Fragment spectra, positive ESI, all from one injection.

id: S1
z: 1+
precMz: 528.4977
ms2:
  - [57.0708, 0.69, "C4H9+"]
  - [59.0613, 0.21]
  - [71.0864, 1.00, "C5H11+"]
  - [83.0498, 0.05, "C5H7O+"]
  - [85.1020, 0.61, "C6H13+"]
  - [88.1128, 0.15]
  - [99.1178, 0.08, "C7H15+"]
  - [101.0604, 0.37, "C5H9O2+"]
  - [111.0446, 0.33, "C6H7O2+"]
  - [113.1329, 0.08, "C8H17+"]
  - [129.0551, 0.36, "C6H9O3+"]
  - [147.0655, 0.34, "C6H11O4+"]
  - [311.2585, 0.36]
  - [329.2691, 0.19, "C19H37O4+ loss of C13H29N"]
  - [511.4780, 0.15, "C32H63O4+ loss of NH3"]
Annotation: C32H66NO4+; most likely C32H62O4 as [M+NH4]+. No structure assigned. Likely class: Fatty Acyls. (p = 0.89). Elutes at 1021 s.
Possible structures for C32H62O4 [M+NH4]+ (probability): bis(11-methyldodecyl) hexanedioate, CC(C)CCCCCCCCCCOC(=O)CCCCC(=O)OCCCCCCCCCCC(C)C (0.16) | ditridecyl hexanedioate, CCCCCCCCCCCCCOC(=O)CCCCC(=O)OCCCCCCCCCCCCC (0.12) | none of these (0.72)

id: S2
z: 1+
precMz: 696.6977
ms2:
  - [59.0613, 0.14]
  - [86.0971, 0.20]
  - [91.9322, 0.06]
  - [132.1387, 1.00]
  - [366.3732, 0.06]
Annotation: Candidate ion formulas, none certain: C48H90NO+ (72% of fragment height). Low-mass fragments fit 132.1387 C7H18NO+, 86.0971 C5H12N+, 59.0613 C2H7N2+. Commonly read as 86.0971 (leucine or isoleucine immonium), though other structures fit. Elutes at 830 s.

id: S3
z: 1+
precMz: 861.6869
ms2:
  - [69.0708, 0.05, "C5H9+"]
  - [73.0292, 0.05, "C3H5O2+"]
  - [86.0972, 0.50, "C5H12N+"]
  - [88.1128, 0.10, "C5H14N+"]
  - [91.9307, 0.46]
  - [95.0860, 0.05, "C7H11+"]
  - [125.0005, 0.07, "C2H6O4P+"]
  - [146.9822, 0.29]
  - [184.0737, 1.00, "C5H15NO4P+"]
  - [244.9312, 0.04]
  - [295.8269, 0.06]
  - [400.9495, 0.04]
  - [454.8195, 0.05]
  - [626.5845, 0.05]
  - [678.6129, 0.27]
  - [679.6203, 0.10]
  - [730.3258, 0.05]
  - [803.6304, 0.06, "C49H88O6P+ loss of C2H6N2"]
  - [836.6993, 0.06]
  - [861.6880, 0.34, "C51H94N2O6P+ precursor"]
Annotation: A weak lead: SM 46:6;O2, C51H93N2O6P, [M+H]+. (p = 0.60). Elutes at 844 s.

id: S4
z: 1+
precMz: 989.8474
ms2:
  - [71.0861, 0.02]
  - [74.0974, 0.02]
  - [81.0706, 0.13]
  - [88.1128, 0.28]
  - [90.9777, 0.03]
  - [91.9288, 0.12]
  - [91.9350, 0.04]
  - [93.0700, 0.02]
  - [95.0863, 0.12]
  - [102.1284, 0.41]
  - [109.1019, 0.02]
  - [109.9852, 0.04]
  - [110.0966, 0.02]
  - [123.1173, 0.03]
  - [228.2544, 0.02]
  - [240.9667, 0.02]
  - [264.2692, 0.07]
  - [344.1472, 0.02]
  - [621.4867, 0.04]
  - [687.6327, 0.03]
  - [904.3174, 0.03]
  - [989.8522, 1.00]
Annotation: The ion is C63H114NaO6+. Elutes at 1047 s.

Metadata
Acquired on: Q-Exactive
Preparation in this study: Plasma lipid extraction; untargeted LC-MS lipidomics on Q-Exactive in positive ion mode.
Run type: pooled QC
Data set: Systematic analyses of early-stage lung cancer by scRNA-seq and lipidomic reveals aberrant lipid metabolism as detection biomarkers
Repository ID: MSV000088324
